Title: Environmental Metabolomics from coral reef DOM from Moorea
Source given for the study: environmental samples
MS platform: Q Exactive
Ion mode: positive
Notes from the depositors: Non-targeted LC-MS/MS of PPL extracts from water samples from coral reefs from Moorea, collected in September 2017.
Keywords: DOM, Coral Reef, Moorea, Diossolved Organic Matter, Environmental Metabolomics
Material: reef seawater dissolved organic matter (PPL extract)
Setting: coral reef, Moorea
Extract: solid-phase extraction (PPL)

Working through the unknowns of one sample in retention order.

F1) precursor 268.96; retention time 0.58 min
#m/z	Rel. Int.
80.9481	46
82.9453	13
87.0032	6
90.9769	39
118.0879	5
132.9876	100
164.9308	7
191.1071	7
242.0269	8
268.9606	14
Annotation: Reads as inorganic or metal-containing ion.

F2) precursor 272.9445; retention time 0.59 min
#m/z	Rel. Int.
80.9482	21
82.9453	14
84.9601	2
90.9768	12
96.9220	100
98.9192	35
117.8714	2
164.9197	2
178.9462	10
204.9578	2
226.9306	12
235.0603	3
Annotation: Reads as inorganic or metal-containing ion.

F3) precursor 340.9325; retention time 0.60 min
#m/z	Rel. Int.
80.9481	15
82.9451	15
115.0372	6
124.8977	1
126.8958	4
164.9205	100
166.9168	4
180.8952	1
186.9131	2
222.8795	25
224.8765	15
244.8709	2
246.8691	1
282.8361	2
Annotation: Reads as inorganic or metal-containing ion.

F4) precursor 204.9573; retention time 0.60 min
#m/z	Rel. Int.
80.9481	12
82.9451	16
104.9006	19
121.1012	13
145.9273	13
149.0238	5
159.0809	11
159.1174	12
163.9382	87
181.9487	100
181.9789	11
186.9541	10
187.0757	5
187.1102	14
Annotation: Reads as inorganic or metal-containing ion. This scan alone may not settle the call.

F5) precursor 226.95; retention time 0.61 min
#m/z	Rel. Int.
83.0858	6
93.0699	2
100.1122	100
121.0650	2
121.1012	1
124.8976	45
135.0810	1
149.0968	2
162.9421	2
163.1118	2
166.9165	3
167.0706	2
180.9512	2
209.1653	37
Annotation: Reads as inorganic or metal-containing ion. This scan alone may not settle the call.

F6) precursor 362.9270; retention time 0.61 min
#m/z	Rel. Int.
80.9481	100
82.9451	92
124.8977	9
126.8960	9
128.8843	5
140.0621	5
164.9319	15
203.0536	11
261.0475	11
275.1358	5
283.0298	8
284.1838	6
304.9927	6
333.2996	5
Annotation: Reads as inorganic or metal-containing ion.

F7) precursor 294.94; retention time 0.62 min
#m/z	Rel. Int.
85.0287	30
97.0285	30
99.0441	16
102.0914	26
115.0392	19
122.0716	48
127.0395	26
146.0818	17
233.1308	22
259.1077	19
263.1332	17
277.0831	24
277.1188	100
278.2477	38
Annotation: Reads as inorganic or metal-containing ion. This scan alone may not settle the call.

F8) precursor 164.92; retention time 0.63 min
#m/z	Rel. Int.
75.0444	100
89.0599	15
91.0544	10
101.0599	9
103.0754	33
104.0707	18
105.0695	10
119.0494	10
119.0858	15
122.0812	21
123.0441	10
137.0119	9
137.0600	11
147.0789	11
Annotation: Unknown.

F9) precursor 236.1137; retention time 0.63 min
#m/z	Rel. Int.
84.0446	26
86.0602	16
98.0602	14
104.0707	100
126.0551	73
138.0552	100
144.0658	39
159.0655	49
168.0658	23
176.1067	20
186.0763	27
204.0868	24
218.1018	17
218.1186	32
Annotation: By mass alone: 159.0655 C7H11O4+, 144.0658 C6H10NO3+, 104.0707 C4H10NO2+, 98.0602 C5H8NO+, 86.0602 C4H8NO+, 84.0446 C4H6NO+. Possible markers: 84.0446 (glutamate or glutamine fragment).

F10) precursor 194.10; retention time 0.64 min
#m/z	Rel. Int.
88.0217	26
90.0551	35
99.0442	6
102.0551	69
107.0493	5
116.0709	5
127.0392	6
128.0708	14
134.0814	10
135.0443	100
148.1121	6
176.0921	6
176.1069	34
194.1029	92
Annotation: By mass alone: 148.1121 C10H14N+.

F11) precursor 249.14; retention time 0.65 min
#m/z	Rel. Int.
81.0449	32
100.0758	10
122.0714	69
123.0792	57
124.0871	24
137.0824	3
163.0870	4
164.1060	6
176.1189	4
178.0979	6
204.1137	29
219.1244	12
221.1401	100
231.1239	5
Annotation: By mass alone: 100.0758 C5H10NO+.

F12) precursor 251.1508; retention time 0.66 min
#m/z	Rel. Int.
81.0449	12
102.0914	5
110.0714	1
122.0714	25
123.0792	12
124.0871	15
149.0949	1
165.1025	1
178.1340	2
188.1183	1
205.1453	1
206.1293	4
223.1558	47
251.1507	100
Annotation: By mass alone: 124.0871 C6H10N3+, 122.0714 C6H8N3+, 102.0914 C5H12NO+, 81.0449 C4H5N2+.

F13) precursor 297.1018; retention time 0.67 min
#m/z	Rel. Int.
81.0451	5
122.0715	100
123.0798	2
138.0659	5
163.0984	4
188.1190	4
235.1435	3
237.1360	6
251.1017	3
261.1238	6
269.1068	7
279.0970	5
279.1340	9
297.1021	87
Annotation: By mass alone: 138.0659 C6H8N3O+, 122.0715 C6H8N3+, 81.0451 C4H5N2+.

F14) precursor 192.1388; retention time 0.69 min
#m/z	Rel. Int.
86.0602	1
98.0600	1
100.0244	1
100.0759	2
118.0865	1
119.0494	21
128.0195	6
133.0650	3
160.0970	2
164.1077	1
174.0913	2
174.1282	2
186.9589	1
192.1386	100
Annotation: By mass alone: 174.1282 C12H16N+, 100.0759 C5H10NO+.

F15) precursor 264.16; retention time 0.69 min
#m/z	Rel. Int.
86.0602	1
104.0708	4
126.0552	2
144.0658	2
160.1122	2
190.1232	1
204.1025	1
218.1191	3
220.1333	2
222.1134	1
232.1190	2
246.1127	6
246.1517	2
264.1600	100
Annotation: By mass alone: 160.1122 C11H14N+, 144.0658 C6H10NO3+, 126.0552 C6H8NO2+, 104.0708 C4H10NO2+, 86.0602 C4H8NO+.
